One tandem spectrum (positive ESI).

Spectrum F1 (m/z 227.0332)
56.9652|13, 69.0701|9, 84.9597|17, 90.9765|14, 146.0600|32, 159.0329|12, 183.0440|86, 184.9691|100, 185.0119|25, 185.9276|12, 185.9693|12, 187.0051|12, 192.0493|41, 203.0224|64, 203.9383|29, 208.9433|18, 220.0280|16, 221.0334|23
Neutral losses: CO2 to 183.0440. By mass alone: 69.0701 C5H9+. It comes off at 0.7 min.

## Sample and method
Organism or sample type: Homo sapiens
Mass spectrometer: Q Exactive
Study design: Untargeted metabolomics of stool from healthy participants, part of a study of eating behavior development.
Run details: method: C18 RP-UHPLC, Q Exactive, positive mode; clinical group: healthy; material: stool; extract: ethanol-water (9:1)
Title: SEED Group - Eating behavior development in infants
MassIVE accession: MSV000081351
